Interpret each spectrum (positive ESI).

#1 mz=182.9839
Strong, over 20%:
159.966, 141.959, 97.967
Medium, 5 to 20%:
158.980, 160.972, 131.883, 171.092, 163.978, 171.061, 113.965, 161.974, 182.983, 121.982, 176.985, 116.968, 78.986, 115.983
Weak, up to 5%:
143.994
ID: Likely inorganic or metal-containing ion. Retention time: 1.7 min.

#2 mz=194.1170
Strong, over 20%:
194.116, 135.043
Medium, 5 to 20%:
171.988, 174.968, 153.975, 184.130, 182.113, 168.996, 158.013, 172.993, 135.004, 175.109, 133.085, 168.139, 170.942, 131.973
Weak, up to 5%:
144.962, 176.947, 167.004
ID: Ion formula C11H16NO2+; adduct and structure open. A better scan would help confirm this. Retention time: 1.7 min.

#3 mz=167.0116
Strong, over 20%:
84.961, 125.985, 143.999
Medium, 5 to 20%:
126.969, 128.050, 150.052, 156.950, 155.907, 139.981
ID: Likely inorganic or metal-containing ion. A better scan would help confirm this. Retention time: 1.8 min.

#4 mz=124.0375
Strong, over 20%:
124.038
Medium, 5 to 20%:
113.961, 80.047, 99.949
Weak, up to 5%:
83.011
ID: Likely inorganic or metal-containing ion. A better scan would help confirm this. Retention time: 1.8 min.

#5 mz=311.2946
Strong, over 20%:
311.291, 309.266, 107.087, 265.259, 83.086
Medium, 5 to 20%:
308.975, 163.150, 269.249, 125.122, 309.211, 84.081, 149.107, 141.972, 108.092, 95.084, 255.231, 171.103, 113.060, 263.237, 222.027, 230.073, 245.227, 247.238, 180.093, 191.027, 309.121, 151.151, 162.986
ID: Mass differences fit C3H6 to 269.249, C4H8 to 255.231. Retention time: 1.8 min.

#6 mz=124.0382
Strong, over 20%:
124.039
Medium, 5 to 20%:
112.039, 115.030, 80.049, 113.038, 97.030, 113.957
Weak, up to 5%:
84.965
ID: Ion formula probably C6H6NO2+. A better scan would help confirm this. Retention time: 1.8 min.

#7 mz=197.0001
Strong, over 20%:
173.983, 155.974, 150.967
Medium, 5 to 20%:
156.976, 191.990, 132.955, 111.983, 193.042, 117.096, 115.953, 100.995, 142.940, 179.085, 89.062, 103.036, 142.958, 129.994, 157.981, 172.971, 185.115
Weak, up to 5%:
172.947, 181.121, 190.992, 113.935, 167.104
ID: Likely inorganic or metal-containing ion. Retention time: 1.9 min.

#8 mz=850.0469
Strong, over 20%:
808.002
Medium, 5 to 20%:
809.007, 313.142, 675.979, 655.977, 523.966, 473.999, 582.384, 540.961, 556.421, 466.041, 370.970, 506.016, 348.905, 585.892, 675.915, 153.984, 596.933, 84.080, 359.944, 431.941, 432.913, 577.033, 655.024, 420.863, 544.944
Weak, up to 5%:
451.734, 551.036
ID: Mass differences fit C3H6 to 808.002. Retention time: 1.9 min.

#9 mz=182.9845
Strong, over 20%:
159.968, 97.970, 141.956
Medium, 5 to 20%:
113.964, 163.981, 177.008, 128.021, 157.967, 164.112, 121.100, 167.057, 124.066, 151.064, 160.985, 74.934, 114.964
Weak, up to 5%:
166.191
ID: Likely inorganic or metal-containing ion. A better scan would help confirm this. Retention time: 1.9 min.

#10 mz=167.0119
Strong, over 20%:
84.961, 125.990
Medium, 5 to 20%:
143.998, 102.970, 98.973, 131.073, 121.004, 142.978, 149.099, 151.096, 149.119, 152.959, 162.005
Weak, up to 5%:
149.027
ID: Likely inorganic or metal-containing ion. Retention time: 1.9 min.

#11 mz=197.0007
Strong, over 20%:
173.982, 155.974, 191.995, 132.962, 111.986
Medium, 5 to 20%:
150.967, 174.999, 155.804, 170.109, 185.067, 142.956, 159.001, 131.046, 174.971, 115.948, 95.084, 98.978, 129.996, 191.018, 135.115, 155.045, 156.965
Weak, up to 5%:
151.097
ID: Likely inorganic or metal-containing ion. Retention time: 1.9 min.

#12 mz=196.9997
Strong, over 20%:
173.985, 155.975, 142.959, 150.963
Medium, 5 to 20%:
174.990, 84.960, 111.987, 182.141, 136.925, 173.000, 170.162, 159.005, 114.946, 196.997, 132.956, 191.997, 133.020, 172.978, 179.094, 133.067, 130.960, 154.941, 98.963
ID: Likely inorganic or metal-containing ion. A better scan would help confirm this. Retention time: 2.0 min.

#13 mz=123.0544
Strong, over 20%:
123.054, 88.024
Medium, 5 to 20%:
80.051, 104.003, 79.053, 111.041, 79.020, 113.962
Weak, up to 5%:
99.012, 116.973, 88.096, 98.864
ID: Likely inorganic or metal-containing ion. A better scan would help confirm this. Retention time: 2.0 min.

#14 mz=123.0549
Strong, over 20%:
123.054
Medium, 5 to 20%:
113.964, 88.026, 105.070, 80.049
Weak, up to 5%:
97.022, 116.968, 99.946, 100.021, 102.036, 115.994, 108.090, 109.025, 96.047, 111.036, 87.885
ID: Ion formula probably C6H7N2O+. Retention time: 2.0 min.

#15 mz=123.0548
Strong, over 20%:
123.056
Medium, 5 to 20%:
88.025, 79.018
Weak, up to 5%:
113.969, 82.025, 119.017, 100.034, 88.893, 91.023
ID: Likely inorganic or metal-containing ion. A better scan would help confirm this. Retention time: 2.1 min.

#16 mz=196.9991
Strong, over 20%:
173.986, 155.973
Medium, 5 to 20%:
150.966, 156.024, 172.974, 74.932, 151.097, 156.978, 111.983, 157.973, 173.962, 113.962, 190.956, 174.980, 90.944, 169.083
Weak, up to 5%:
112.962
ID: Likely inorganic or metal-containing ion. Retention time: 2.1 min.

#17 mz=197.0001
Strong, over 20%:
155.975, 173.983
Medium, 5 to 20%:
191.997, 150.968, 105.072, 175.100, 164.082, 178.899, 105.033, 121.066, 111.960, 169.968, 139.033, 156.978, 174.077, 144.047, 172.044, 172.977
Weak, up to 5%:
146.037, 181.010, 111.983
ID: Likely inorganic or metal-containing ion. Retention time: 2.1 min.

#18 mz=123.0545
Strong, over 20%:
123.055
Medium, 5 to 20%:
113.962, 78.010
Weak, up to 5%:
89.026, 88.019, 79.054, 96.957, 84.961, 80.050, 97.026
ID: Ion formula probably C6H7N2O+. A better scan would help confirm this. Retention time: 2.1 min.

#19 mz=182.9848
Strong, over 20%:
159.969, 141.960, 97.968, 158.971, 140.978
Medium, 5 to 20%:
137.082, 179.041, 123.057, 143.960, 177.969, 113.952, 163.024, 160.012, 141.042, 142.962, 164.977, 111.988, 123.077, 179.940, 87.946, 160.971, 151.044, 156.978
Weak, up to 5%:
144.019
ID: Likely inorganic or metal-containing ion. A better scan would help confirm this. Retention time: 2.1 min.

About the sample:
MS platform: maXis
Run details: run type: blank
Data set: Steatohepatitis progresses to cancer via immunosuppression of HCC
